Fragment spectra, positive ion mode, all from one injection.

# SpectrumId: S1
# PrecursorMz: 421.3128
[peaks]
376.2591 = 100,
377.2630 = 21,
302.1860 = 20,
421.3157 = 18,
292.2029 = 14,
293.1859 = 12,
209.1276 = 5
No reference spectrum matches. Tentative formulas, best first: C23H41N4O3+ 0.21. Neutral losses: C2H7N to 376.2591. RT = 20.2 min

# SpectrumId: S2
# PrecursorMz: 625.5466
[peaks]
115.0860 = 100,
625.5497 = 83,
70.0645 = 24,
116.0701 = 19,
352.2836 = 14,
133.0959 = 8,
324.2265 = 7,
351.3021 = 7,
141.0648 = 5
Ion C37H73N2O5+, likely [M+H]+ of C37H72N2O5; structure open. RT = 20.5 min.
Ranked candidates for C37H72N2O5 [M+H]+: CCCCCCCCCCCCCCCC(=O)OC(CCCCCCCCCCCCC)CC(=O)NC(CCCN)C(=O)O: 20%; CCCCCCCCCCCCCCCC(=O)OC(CCCCCCCC)CCCCCCC(=O)NC(CCCN)C(=O)O: 5%; none of these: 75%
Fragment ions: 70.0645 C4H8N+; 115.0860 C5H11N2O+; 116.0701 C5H10NO2+; 141.0648 C6H9N2O2+; 351.3021 C21H39N2O2+; 352.2836 C21H38NO3+; 625.5497 C37H73N2O5+ (precursor)

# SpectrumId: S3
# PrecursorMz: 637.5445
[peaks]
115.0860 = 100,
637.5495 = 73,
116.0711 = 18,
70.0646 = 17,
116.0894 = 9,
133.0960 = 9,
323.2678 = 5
Ion C38H73N2O5+, likely [M+H]+ of C38H72N2O5; structure open. RT = 19.4 min.
Ranked candidates for C38H72N2O5 [M+H]+: CCCCCCCCC=CCCCCCCCC(=O)OC(CCCCCCC)CCCCCCC(=O)NC(CCCN)C(=O)O: 12%; CCCCCCC=CCCCCCCCC(=O)OC(CCCCCCCC)CCCCCCCC(=O)NC(CCCN)C(=O)O: 4%; CCCCCCCCC=CCCCCCCCC(=O)OC(CCCCCCCCCCCC)CC(=O)NC(CCCN)C(=O)O (in silico): 4%; CCCCCCCCC=CCCCCCCCCCC(=O)OC(CCCCCC)CCCCCC(=O)NC(CCCN)C(=O)O: 3%; none of these: 77%
Fragment ions: 70.0646 C4H8N+; 115.0860 C5H11N2O+; 116.0711 C5H10NO2+; 323.2678 C19H35N2O2+; 637.5495 C38H73N2O5+ (precursor)

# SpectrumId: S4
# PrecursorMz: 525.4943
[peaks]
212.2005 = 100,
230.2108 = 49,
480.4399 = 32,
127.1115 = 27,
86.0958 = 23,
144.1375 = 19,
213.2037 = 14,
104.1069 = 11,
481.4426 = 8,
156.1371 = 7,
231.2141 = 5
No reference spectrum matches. Tentative formulas, best first: C32H65N2O3+ 0.88. Top candidate: [M+H]+ of C32H64N2O3. Assuming C32H65N2O3+: peaks explained: 480.4399 C30H58NO3+, 230.2108 C13H28NO2+, 212.2005 C13H26NO+, 144.1375 C8H18NO+, 127.1115 C8H15O+, 104.1069 C5H14NO+, 86.0958 C5H12N+. Neutral losses: C2H7N to 480.4399. RT = 19.5 min

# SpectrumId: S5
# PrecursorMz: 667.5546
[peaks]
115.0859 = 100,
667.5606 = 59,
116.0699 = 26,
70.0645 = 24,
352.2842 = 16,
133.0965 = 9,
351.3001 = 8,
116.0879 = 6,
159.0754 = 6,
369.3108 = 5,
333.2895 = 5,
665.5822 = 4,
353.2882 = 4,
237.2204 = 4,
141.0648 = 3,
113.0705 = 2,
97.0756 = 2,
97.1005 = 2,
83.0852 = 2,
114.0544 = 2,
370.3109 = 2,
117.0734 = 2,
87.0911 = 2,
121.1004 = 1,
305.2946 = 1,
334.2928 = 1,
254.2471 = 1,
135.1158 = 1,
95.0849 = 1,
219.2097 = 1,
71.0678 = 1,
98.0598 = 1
Ion C39H75N2O6+, likely [M+H]+ of C39H74N2O6; structure open. Class: Carboxylic acids and derivatives. RT = 19.2 min.
Ranked candidates for C39H74N2O6 [M+H]+: CCCCCCC=CCCCCCCCC(O)CC(=O)OC(CCCCCCCCCCCCC)CC(=O)NC(CCCN)C(=O)O (in silico): 11%; none of these: 89%
Fragment ions: 70.0645 C4H8N+; 115.0859 C5H11N2O+; 116.0699 C5H10NO2+; 133.0965 C5H13N2O2+; 159.0754 C6H11N2O3+; 333.2895 C21H37N2O+; 351.3001 C21H39N2O2+; 352.2842 C21H38NO3+; 369.3108 C21H41N2O3+; 667.5606 C39H75N2O6+ (precursor)

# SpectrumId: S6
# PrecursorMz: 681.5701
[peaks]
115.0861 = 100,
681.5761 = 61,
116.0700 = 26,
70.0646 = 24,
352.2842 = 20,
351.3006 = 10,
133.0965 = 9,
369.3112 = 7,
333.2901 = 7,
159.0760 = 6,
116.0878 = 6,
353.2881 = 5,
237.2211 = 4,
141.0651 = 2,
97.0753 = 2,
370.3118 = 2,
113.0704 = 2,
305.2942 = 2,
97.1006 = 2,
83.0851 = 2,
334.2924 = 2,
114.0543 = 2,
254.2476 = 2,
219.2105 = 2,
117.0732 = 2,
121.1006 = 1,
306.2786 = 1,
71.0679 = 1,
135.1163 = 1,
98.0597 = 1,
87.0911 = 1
Tentatively CCCCCCCCCCCCCC(CC(=O)NC(CCCN)C(=O)O)OC(=O)CC(O)CCCCCCCC1CC1CCCCCC or a related isomer (C40H76N2O6, [M+H]+). Class: Carboxylic acids and derivatives. RT = 20.2 min.
Ranked candidates for C40H76N2O6 [M+H]+: CCCCCCCCCCCCCC(CC(=O)NC(CCCN)C(=O)O)OC(=O)C(O)CCCCCCCCC1CC1CCCCCC: 30%; CCCCCCCCCCCCCC(CC(=O)NC(CCCN)C(=O)O)OC(=O)CC(O)CCCCCCCC1CC1CCCCCC: 30%; none of these: 40%
Fragment ions: 70.0646 C4H8N+; 115.0861 C5H11N2O+; 116.0700 C5H10NO2+; 133.0965 C5H13N2O2+; 159.0760 C6H11N2O3+; 237.2211 C16H29O+; 333.2901 C21H37N2O+; 351.3006 C21H39N2O2+; 352.2842 C21H38NO3+; 369.3112 C21H41N2O3+; 681.5761 C40H77N2O6+ (precursor)

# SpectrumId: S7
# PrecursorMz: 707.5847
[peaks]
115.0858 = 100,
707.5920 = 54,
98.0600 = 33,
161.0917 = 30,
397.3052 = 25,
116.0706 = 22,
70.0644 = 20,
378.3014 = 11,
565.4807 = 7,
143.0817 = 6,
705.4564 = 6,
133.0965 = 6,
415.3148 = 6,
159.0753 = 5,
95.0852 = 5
Ion C42H79N2O6+, likely [M+H]+ of C42H78N2O6; structure open. Class: Carboxylic acids and derivatives. RT = 20.1 min.
Fragment ions: 70.0644 C4H8N+; 95.0852 C7H11+; 98.0600 C5H8NO+; 115.0858 C5H11N2O+; 116.0706 C5H10NO2+; 133.0965 C5H13N2O2+; 143.0817 C6H11N2O2+; 161.0917 C6H13N2O3+; 378.3014 C23H40NO3+; 397.3052 C22H41N2O4+; 415.3148 C22H43N2O5+; 565.4807 C35H65O5+; 707.5920 C42H79N2O6+ (precursor)

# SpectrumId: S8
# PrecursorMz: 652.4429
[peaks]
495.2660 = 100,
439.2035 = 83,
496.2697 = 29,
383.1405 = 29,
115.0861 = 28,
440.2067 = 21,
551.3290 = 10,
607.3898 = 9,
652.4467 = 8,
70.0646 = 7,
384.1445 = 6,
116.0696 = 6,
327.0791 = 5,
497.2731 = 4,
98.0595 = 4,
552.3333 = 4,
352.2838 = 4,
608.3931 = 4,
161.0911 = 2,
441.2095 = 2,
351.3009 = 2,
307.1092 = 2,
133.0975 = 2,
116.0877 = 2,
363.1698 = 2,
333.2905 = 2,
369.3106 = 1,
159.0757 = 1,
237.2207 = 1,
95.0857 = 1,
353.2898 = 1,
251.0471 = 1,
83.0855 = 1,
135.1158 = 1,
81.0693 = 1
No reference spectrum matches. No confident formula. By mass alone: 116.0696 C5H10NO2+, 115.0861 C5H11N2O+, 70.0646 C4H8N+. RT = 20.5 min

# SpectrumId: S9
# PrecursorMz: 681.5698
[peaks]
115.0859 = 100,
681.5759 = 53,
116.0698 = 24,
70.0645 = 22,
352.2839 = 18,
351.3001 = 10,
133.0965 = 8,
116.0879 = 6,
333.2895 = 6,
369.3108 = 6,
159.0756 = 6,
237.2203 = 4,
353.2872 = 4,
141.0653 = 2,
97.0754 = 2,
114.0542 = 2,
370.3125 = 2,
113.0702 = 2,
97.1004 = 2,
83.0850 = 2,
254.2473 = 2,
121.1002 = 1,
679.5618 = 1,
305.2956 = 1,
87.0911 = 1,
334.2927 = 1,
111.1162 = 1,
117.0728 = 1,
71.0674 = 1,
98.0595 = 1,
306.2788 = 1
Tentatively CCCCCCCCCCCCCC(CC(=O)NC(CCCN)C(=O)O)OC(=O)CC(O)CCCCCCCC1CC1CCCCCC or a related isomer (C40H76N2O6, [M+H]+). RT = 19.5 min.
Ranked candidates for C40H76N2O6 [M+H]+: CCCCCCCCCCCCCC(CC(=O)NC(CCCN)C(=O)O)OC(=O)C(O)CCCCCCCCC1CC1CCCCCC: 30%; CCCCCCCCCCCCCC(CC(=O)NC(CCCN)C(=O)O)OC(=O)CC(O)CCCCCCCC1CC1CCCCCC: 30%; none of these: 40%
Fragment ions: 70.0645 C4H8N+; 115.0859 C5H11N2O+; 116.0698 C5H10NO2+; 133.0965 C5H13N2O2+; 159.0756 C6H11N2O3+; 237.2203 C16H29O+; 333.2895 C21H37N2O+; 351.3001 C21H39N2O2+; 352.2839 C21H38NO3+; 369.3108 C21H41N2O3+; 681.5759 C40H77N2O6+ (precursor)

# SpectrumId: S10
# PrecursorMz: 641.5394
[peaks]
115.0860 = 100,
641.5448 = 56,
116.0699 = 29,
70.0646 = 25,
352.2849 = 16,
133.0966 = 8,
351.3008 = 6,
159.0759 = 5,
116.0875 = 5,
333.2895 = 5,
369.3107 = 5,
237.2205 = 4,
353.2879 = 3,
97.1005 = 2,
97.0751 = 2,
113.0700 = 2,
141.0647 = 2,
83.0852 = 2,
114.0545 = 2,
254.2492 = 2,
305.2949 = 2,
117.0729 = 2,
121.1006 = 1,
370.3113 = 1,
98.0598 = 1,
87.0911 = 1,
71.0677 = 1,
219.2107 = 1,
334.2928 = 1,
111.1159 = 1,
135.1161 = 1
Ion C37H73N2O6+, likely [M+H]+ of C37H72N2O6; structure open. RT = 18.3 min.
Fragment ions: 70.0646 C4H8N+; 115.0860 C5H11N2O+; 116.0699 C5H10NO2+; 133.0966 C5H13N2O2+; 159.0759 C6H11N2O3+; 333.2895 C21H37N2O+; 351.3008 C21H39N2O2+; 352.2849 C21H38NO3+; 369.3107 C21H41N2O3+; 641.5448 C37H73N2O6+ (precursor)

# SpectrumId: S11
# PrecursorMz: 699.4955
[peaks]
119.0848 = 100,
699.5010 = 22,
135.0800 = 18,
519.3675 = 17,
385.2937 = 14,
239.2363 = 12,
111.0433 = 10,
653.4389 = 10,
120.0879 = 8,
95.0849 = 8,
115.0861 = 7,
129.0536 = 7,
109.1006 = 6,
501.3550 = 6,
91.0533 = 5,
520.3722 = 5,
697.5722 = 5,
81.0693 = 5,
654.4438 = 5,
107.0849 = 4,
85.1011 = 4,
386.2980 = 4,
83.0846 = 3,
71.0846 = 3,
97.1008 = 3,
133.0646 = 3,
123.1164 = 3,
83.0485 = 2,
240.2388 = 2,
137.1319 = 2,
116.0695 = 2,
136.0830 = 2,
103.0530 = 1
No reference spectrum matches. No confident formula. By mass alone: 119.0848 C9H11+, 115.0861 C5H11N2O+, 109.1006 C8H13+, 95.0849 C7H11+, 91.0533 C7H7+. RT = 19.1 min

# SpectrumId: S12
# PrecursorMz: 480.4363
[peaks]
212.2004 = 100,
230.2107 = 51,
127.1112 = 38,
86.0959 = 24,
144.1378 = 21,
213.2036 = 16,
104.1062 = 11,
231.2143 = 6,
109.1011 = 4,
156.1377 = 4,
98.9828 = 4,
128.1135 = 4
Tentatively [6-[[(Z)-docos-13-enyl]amino]-6-oxohexyl] acetate, CCCCCCCCC=CCCCCCCCCCCCCNC(=O)CCCCCOC(C)=O or a related isomer (C30H57NO3, [M+H]+). RT = 19.5 min.
Fragment ions: 86.0959 C5H12N+; 104.1062 C5H14NO+; 127.1112 C8H15O+; 144.1378 C8H18NO+; 212.2004 C13H26NO+; 230.2107 C13H28NO2+

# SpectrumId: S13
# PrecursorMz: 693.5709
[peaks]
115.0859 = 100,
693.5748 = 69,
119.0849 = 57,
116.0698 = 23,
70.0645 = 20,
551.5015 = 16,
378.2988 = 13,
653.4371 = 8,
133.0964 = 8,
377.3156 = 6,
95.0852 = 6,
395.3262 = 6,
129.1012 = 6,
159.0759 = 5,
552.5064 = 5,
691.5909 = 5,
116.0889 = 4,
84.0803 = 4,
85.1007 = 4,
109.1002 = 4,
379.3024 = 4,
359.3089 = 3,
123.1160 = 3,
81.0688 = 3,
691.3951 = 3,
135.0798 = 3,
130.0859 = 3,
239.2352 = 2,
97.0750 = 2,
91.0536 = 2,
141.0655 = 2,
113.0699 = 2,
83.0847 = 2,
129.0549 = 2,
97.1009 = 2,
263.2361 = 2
Ion C41H77N2O6+, likely [M+H]+ of C41H76N2O6; structure open. RT = 19.3 min.
Fragment ions: 70.0645 C4H8N+; 95.0852 C7H11+; 115.0859 C5H11N2O+; 116.0698 C5H10NO2+; 119.0849 C9H11+; 129.1012 C6H13N2O+; 133.0964 C5H13N2O2+; 159.0759 C6H11N2O3+; 377.3156 C23H41N2O2+; 378.2988 C23H40NO3+; 395.3262 C23H43N2O3+; 551.5015 C35H67O4+; 693.5748 C41H77N2O6+ (precursor)

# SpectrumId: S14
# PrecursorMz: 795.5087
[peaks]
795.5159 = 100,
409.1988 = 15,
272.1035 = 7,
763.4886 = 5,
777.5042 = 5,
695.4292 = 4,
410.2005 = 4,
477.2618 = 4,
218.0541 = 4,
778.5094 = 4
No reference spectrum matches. No confident formula. Neutral losses: H2O to 777.5042, CH4O to 763.4886. RT = 19.8 min

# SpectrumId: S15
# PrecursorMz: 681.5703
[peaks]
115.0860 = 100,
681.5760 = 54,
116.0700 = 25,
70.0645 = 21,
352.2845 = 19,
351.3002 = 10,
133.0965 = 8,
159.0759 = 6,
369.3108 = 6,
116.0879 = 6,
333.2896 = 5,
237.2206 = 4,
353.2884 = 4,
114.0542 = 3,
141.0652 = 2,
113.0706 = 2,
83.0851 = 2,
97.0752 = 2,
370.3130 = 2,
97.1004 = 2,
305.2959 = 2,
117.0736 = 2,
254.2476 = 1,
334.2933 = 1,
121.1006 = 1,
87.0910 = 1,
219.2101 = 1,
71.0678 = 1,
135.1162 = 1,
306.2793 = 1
Tentatively CCCCCCCCCCCCCC(CC(=O)NC(CCCN)C(=O)O)OC(=O)CC(O)CCCCCCCC1CC1CCCCCC or a related isomer (C40H76N2O6, [M+H]+). Class: Carboxylic acids and derivatives. RT = 20.7 min.
Ranked candidates for C40H76N2O6 [M+H]+: CCCCCCCCCCCCCC(CC(=O)NC(CCCN)C(=O)O)OC(=O)C(O)CCCCCCCCC1CC1CCCCCC: 30%; CCCCCCCCCCCCCC(CC(=O)NC(CCCN)C(=O)O)OC(=O)CC(O)CCCCCCCC1CC1CCCCCC: 30%; none of these: 40%
Fragment ions: 70.0645 C4H8N+; 115.0860 C5H11N2O+; 116.0700 C5H10NO2+; 133.0965 C5H13N2O2+; 159.0759 C6H11N2O3+; 237.2206 C16H29O+; 333.2896 C21H37N2O+; 351.3002 C21H39N2O2+; 352.2845 C21H38NO3+; 369.3108 C21H41N2O3+; 681.5760 C40H77N2O6+ (precursor)

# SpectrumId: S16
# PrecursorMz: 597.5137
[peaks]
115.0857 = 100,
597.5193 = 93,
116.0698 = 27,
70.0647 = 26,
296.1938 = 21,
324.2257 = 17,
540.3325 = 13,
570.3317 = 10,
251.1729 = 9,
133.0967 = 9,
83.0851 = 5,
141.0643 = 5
Tentatively 5-amino-2-(9-dodecanoyloxyoctadecanoylamino)pentanoic acid, CCCCCCCCCCCC(=O)OC(CCCCCCCCC)CCCCCCCC(=O)NC(CCCN)C(=O)O or a related isomer (C35H68N2O5, [M+H]+). RT = 18.2 min.
Ranked candidates for C35H68N2O5 [M+H]+: NAOrn 14:0/16:0, CCCCCCCCCCCCCC(=O)OC(CCCCCCCC)CCCCCCC(=O)NC(CCCN)C(=O)O: 8%; 5-amino-2-(9-decanoyloxyicosanoylamino)pentanoic acid, CCCCCCCCCCCC(CCCCCCCC(=O)NC(CCCN)C(=O)O)OC(=O)CCCCCCCCC: 4%; 5-amino-2-(9-undecanoyloxynonadecanoylamino)pentanoic acid, CCCCCCCCCCC(=O)OC(CCCCCCCCCC)CCCCCCCC(=O)NC(CCCN)C(=O)O: 3%; 5-amino-2-(9-dodecanoyloxyoctadecanoylamino)pentanoic acid, CCCCCCCCCCCC(=O)OC(CCCCCCCCC)CCCCCCCC(=O)NC(CCCN)C(=O)O: 3%; none of these: 82%
Fragment ions: 70.0647 C4H8N+; 83.0851 C6H11+; 115.0857 C5H11N2O+; 116.0698 C5H10NO2+; 133.0967 C5H13N2O2+; 597.5193 C35H69N2O5+ (precursor)

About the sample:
Source: Burkholderia
Acquired on: impact
Sample metadata: medium: LB; strain: Burkholderia cenocepacia J2315 hmgA variant; genotype: hmgA variant; extract: ethyl acetate; time: 48 h
Project: Burkholderia trimethoprim LB
